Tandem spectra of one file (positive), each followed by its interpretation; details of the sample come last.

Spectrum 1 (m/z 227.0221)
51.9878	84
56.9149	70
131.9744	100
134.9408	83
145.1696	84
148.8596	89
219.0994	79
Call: Reads as inorganic or metal-containing ion. It comes off at 16.2 min.

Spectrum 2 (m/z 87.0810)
53.0029	6
55.0549	19 C4H7+ (CH4O lost)
59.0498	22 C3H7O+ (C2H4 lost)
67.0549	3
69.0705	100 C5H9+ (H2O lost)
87.0809	21 C5H11O+ (precursor)
Call: Ion C5H11O+, likely [M+H]+ of C5H10O; structure open. It comes off at 16.5 min.
Candidates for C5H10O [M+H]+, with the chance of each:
Pentanal, CCCCC=O 0.20
Cyclopentanol, OC1CCCC1 0.06
1-Penten-3-ol, C=CC(O)CC 0.05
Tetrahydropyran, C1CCOCC1 0.05
other 0.64

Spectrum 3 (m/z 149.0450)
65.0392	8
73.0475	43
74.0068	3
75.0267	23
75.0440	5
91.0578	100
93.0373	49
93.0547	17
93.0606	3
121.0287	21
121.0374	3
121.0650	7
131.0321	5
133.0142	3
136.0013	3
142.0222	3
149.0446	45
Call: Fragments with one fitting formula: 93.0547 C3H9O3+. No formula scored well. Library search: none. It comes off at 16.6 min.

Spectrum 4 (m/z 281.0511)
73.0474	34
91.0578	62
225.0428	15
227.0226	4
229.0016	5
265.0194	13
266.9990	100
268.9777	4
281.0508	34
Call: Reads as siloxane background ion. It comes off at 16.6 min.

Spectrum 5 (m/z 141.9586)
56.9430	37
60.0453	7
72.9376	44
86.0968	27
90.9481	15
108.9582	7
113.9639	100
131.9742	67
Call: Reads as inorganic or metal-containing ion. It comes off at 16.8 min.

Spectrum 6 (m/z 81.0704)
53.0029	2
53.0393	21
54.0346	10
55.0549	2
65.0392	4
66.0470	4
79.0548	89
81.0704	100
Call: Mass differences fit C2H4 to 53.0393. Fragments with one fitting formula: 79.0548 C6H7+. No formula scored well. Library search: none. It comes off at 16.8 min.

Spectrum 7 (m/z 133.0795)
60.0799	3
87.0168	4
88.0221	100 C3H6NS+ (C2H7N lost)
93.0371	5
105.0704	13
120.8468	3
Call: [M+H]+ of C5H12N2S; best candidate, uncertain: Tetramethylthiourea, CN(C)C(=S)N(C)C. Likely class: Thioureas. It comes off at 16.8 min.
Candidates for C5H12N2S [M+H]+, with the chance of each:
Tetramethylthiourea, CN(C)C(=S)N(C)C 0.62
N,N'-Diethylthiourea, CCNC(=S)NCC 0.04
other 0.34

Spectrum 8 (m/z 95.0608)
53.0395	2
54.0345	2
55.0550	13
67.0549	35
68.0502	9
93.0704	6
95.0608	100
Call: Mass differences fit HCN to 68.0502. No formula scored well. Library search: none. It comes off at 17.0 min.

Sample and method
Sample origin: Synechococcus elongatus
Acquired on: Q Exactive HF
Preparation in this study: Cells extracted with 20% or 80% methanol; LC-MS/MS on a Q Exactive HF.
Genotype: wild type
Extract: 20% methanol
Strain: PCC 7942
Project: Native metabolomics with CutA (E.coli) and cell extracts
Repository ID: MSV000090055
